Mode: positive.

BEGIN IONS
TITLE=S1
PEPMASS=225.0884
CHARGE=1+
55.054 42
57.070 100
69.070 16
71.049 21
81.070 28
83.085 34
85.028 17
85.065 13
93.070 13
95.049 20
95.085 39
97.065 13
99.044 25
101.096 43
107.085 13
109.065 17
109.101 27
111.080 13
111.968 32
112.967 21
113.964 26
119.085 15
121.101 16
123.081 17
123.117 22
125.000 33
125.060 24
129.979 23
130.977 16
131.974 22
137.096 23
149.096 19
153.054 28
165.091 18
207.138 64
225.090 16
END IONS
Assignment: By mass alone: 153.054 C8H9O3+, 149.096 C10H13O+, 137.096 C9H13O+, 125.060 C7H9O2+, 123.081 C8H11O+, 121.101 C9H13+, 119.085 C9H11+, 111.080 C7H11O+, 109.065 C7H9O+, 107.085 C8H11+, 101.096 C6H13O+, 99.044 C5H7O2+, 97.065 C6H9O+, 95.085 C7H11+, 95.049 C6H7O+, 93.070 C7H9+, 85.065 C5H9O+, 85.028 C4H5O2+, 83.085 C6H11+, 81.070 C6H9+, 71.049 C4H7O+, 69.070 C5H9+, 57.070 C4H9+, 55.054 C4H7+. Elutes at 0.1 min.

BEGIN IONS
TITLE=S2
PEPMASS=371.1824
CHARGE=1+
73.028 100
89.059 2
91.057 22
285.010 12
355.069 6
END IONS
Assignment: By mass alone: 73.028 C3H5O2+. Candidate ion formulas, none certain: C18H31N2O2S2+, score 0.13. Elutes at 0.2 min.

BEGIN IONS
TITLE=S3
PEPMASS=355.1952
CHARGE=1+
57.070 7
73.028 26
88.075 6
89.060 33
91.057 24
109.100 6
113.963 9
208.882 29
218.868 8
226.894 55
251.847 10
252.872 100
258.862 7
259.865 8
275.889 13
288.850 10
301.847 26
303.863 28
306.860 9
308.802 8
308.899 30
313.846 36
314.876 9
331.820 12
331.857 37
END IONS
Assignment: By mass alone: 89.060 C4H9O2+, 88.075 C4H10NO+, 73.028 C3H5O2+, 57.070 C4H9+. Often a marker: 89.060 (polyethylene glycol unit); isomers are possible. Elutes at 0.2 min.

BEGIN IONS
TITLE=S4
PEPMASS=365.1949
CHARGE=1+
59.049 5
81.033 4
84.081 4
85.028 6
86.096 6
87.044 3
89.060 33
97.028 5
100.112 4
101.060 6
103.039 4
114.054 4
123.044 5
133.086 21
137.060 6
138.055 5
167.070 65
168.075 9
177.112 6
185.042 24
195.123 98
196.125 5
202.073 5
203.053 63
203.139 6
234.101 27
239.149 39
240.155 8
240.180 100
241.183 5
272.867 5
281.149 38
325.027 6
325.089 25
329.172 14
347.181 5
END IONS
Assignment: By mass alone: 138.055 C7H8NO2+, 137.060 C8H9O2+, 133.086 C6H13O3+, 101.060 C5H9O2+, 89.060 C4H9O2+, 86.096 C5H12N+, 85.028 C4H5O2+, 59.049 C3H7O+. Often a marker: 133.086 (polyethylene glycol unit), 89.060 (polyethylene glycol unit); isomers are possible. Elutes at 0.5 min.

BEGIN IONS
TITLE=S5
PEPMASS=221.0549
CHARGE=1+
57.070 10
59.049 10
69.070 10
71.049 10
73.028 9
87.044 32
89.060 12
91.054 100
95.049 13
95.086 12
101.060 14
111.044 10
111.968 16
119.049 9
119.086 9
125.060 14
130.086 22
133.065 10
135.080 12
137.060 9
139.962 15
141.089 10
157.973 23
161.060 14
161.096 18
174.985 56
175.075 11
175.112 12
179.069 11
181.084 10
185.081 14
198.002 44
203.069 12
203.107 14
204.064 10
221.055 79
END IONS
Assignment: By mass alone: 137.060 C8H9O2+, 125.060 C7H9O2+, 111.044 C6H7O2+, 101.060 C5H9O2+, 95.049 C6H7O+, 91.054 C7H7+, 89.060 C4H9O2+, 87.044 C4H7O2+, 73.028 C3H5O2+, 71.049 C4H7O+, 69.070 C5H9+, 59.049 C3H7O+, 57.070 C4H9+. Often a marker: 91.054 (benzyl or tropylium); isomers are possible. Elutes at 0.8 min.

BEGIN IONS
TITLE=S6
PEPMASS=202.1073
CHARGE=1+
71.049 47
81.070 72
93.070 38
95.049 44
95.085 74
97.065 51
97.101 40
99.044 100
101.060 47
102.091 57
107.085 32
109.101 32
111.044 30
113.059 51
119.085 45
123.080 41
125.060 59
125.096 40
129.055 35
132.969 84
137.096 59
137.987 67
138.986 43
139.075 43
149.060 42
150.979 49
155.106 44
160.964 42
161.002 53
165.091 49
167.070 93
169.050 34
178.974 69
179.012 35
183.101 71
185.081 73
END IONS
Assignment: Best ion formula, uncertain: C9H16NO4+. Estimated probability 0.88. Elutes at 1.0 min.
Peak formulas, by exact mass: 71.049: C4H7O+; 81.070: C6H9+; 93.070: C7H9+; 95.049: C6H7O+; 95.085: C7H11+; 97.065: C6H9O+; 97.101: C7H13+; 99.044: C5H7O2+; 101.060: C5H9O2+; 102.091: C5H12NO+; 107.085: C8H11+ loss of CH5NO4; 109.101: C8H13+ loss of CH3NO4; 111.044: C6H7O2+ loss of C3H9NO2; 113.059: C6H9O2+ loss of C3H7NO2; 123.080: C8H11O+ loss of CH5NO3; 125.060: C7H9O2+ loss of C2H7NO2; 125.096: C8H13O+ loss of CH3NO3; 129.055: C6H9O3+ loss of C3H7NO; 139.075: C8H11O2+ loss of CH5NO2; 149.060: C9H9O2+ loss of 2 H2O + NH3; 167.070: C9H11O3+ loss of H2O + NH3; 185.081: C9H13O4+ loss of NH3

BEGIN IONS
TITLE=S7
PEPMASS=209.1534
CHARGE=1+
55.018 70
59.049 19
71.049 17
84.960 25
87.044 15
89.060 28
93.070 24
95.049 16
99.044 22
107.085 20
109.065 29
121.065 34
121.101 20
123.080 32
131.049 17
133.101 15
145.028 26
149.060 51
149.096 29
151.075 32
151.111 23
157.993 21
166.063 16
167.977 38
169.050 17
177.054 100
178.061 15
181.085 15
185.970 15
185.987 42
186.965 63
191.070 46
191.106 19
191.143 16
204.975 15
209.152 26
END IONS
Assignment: C13H21O2+; most likely C13H20O2 as [M+H]+. No structure assigned. Elutes at 1.1 min.

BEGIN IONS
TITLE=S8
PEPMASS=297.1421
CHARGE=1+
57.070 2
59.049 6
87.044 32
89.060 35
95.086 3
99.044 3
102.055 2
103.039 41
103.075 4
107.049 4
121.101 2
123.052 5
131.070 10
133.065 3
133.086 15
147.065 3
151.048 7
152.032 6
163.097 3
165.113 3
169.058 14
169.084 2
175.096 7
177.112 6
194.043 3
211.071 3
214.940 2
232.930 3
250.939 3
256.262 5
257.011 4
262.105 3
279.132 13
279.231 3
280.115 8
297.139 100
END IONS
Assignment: Precursor loses NH3 to 280.115, H2O to 279.132. Candidate ion formulas, none certain: C12H22N2NaO5+, score 0.65. Top candidate: [M+Na]+ of C12H22N2O5. Assuming C12H22N2NaO5+: assigned ions: 280.115 C12H19NNaO5+, 194.043 C7H9NNaO4+, 177.112 C8H17O4+, 175.096 C8H15O4+, 169.084 C7H14NaO3+, 169.058 C5H10N2NaO3+, 165.113 C7H17O4+, 163.097 C7H15O4+, 152.032 C5H7NNaO3+, 151.048 C5H8N2NaO2+, 147.065 C6H11O4+, 133.086 C6H13O3+, 133.065 C9H9O+, 131.070 C6H11O3+, 123.052 C4H8N2NaO+, 107.049 C7H7O+, 103.075 C5H11O2+, 103.039 C4H7O3+, 99.044 C5H7O2+, 95.086 C7H11+, 89.060 C4H9O2+, 87.044 C4H7O2+, 59.049 C3H7O+, 57.070 C4H9+. Elutes at 1.2 min.

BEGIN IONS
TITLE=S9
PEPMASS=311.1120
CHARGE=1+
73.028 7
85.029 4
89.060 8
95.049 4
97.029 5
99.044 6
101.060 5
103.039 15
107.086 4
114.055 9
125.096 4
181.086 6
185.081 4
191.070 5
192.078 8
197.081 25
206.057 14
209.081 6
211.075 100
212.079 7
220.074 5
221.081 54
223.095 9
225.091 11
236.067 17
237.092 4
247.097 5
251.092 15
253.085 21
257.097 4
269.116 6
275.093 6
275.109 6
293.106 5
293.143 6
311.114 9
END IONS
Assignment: Best ion formula, uncertain: C15H19O7+. Estimated probability 0.78. Elutes at 2.3 min.
Peak formulas, by exact mass: 73.028: C3H5O2+; 89.060: C4H9O2+; 97.029: C5H5O2+; 99.044: C5H7O2+; 101.060: C5H9O2+; 103.039: C4H7O3+; 107.086: C8H11+; 181.086: C10H13O3+; 185.081: C9H13O4+; 191.070: C11H11O3+; 197.081: C10H13O4+; 206.057: C11H10O4+•; 209.081: C11H13O4+; 211.075: C14H11O2+; 221.081: C12H13O4+ loss of C3H6O3; 223.095: C12H15O4+ loss of C3H4O3; 236.067: C12H12O5+•; 311.114: precursor

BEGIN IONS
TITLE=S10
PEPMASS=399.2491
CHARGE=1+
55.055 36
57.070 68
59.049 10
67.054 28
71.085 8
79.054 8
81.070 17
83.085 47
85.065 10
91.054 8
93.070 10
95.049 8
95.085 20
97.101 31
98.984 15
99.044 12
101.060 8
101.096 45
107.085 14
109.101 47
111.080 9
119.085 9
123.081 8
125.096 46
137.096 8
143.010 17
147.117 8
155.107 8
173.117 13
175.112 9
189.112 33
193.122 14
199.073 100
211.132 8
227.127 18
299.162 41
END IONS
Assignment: Tentatively Tri(butoxyethyl)phosphate, CCCCOCCOP(=O)(OCCOCCCC)OCCOCCCC (C18H39O7P, [M+H]+). Estimated probability 0.65. Elutes at 5.5 min.
Peak formulas, by exact mass: 55.055: C4H7+; 57.070: C4H9+; 59.049: C3H7O+; 67.054: C5H7+; 71.085: C5H11+; 79.054: C6H7+; 81.070: C6H9+; 83.085: C6H11+; 85.065: C5H9O+; 91.054: C7H7+; 93.070: C7H9+; 95.049: C6H7O+; 95.085: C7H11+; 97.101: C7H13+; 98.984: H4O4P+; 99.044: C5H7O2+; 101.060: C5H9O2+; 101.096: C6H13O+; 107.085: C8H11+; 109.101: C8H13+; 111.080: C7H11O+; 119.085: C9H11+; 123.081: C8H11O+; 125.096: C8H13O+; 137.096: C9H13O+; 143.010: C2H8O5P+; 147.117: C11H15+; 155.107: C9H15O2+; 173.117: C9H17O3+; 175.112: C12H15O+; 189.112: C9H17O4+; 193.122: C12H17O2+; 199.073: C6H16O5P+; 211.132: C12H19O3+; 299.162: C12H28O6P+
Ranked candidates for C18H39O7P [M+H]+: 65% Tri(butoxyethyl)phosphate, CCCCOCCOP(=O)(OCCOCCCC)OCCOCCCC; 3% tris[2-(2-methylpropoxy)ethyl] phosphate, CC(C)COCCOP(=O)(OCCOCC(C)C)OCCOCC(C)C; 3% tris(2-butan-2-yloxyethyl) phosphate, CCC(C)OCCOP(=O)(OCCOC(C)CC)OCCOC(C)CC; 29% other

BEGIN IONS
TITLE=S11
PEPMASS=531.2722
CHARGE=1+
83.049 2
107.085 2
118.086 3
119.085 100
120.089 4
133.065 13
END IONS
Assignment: By mass alone: 119.085 C9H11+. Candidate ion formulas, none certain: C25H43N2O8S+, score 0.25. Elutes at 5.8 min.

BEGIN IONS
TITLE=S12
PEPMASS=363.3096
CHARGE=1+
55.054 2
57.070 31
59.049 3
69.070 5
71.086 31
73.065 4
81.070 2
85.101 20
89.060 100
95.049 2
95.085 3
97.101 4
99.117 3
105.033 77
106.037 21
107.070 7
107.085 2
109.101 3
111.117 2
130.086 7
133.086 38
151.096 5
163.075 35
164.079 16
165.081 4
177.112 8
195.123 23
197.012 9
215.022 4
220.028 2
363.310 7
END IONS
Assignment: [M+H]+ of C20H42O5; a weak lead is 3,6,9,12-Tetraoxatetracosan-1-ol, CCCCCCCCCCCCOCCOCCOCCOCCO or something close to it. Likely class: Organooxygen compounds. Estimated probability 0.50. Elutes at 6.7 min.
Peak formulas, by exact mass: 57.070: C4H9+; 69.070: C5H9+; 71.086: C5H11+; 85.101: C6H13+; 107.070: C4H11O3+; 151.096: C6H15O4+; 195.123: C8H19O5+; 363.310: precursor
Ranked candidates for C20H42O5 [M+H]+: 50% 3,6,9,12-Tetraoxatetracosan-1-ol, CCCCCCCCCCCCOCCOCCOCCOCCO; 7% 2-[2-[2-[2-(3-methylundecoxy)ethoxy]ethoxy]ethoxy]ethanol, CCCCCCCCC(C)CCOCCOCCOCCOCCO; 5% 2-[2-[2-[2-(5-methylundecoxy)ethoxy]ethoxy]ethoxy]ethanol, CCCCCCC(C)CCCCOCCOCCOCCOCCO; 3% 2-[2-[2-[2-(10-methylundecoxy)ethoxy]ethoxy]ethoxy]ethanol, CC(C)CCCCCCCCCOCCOCCOCCOCCO; 35% other

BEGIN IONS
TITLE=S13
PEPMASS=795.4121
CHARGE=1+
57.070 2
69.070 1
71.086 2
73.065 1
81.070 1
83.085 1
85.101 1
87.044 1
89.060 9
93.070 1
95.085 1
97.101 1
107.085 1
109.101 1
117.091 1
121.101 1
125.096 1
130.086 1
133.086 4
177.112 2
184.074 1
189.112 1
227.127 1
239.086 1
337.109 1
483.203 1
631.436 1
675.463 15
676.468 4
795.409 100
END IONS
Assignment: By mass alone: 133.086 C6H13O3+, 125.096 C8H13O+, 117.091 C6H13O2+, 97.101 C7H13+, 89.060 C4H9O2+, 87.044 C4H7O2+, 85.101 C6H13+, 71.086 C5H11+, 57.070 C4H9+. Often a marker: 133.086 (polyethylene glycol unit), 89.060 (polyethylene glycol unit); isomers are possible. Elutes at 6.9 min.

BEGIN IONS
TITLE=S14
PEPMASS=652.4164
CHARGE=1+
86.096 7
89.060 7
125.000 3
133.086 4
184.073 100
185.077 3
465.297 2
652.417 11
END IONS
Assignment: Best ion formula, uncertain: C32H63NO10P+. Likely class: Glycerophospholipids. This scan alone may not settle the call. Estimated probability 0.86. Elutes at 6.9 min.
Peak formulas, by exact mass: 86.096: C5H12N+; 89.060: C4H9O2+; 184.073: C5H15NO4P+; 652.417: precursor

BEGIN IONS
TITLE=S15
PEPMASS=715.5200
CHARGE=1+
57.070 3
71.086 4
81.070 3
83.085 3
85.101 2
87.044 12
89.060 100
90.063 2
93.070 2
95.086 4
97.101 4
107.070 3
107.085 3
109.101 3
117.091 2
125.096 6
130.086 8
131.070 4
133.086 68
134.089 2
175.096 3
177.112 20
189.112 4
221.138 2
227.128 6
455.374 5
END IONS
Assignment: C36H75O13+; most likely C36H74O13 as [M+H]+. No structure assigned. Likely class: Organooxygen compounds. Estimated probability 0.87. Elutes at 7.1 min.
Peak formulas, by exact mass: 87.044: C4H7O2+; 89.060: C4H9O2+; 97.101: C7H13+; 125.096: C8H13O+; 133.086: C6H13O3+; 177.112: C8H17O4+; 189.112: C9H17O4+; 227.128: C12H19O4+
Ranked candidates for C36H74O13 [M+H]+: 30% CCCCCCCCCCCCOCCOCCOCCOCCOCCOCCOCCOCCOCCOCCOCCOCCO; 70% other

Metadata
Source given for the study: built environment
Instrument: Q Exactive
Study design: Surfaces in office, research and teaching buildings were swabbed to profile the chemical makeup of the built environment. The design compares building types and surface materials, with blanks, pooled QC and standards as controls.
Surface location: floor_Lab
Setting: research building
Method: C18 positive ESI Q Exactive Plus
Extract: 50% ethanol
Material: linoleum surface swab
Study: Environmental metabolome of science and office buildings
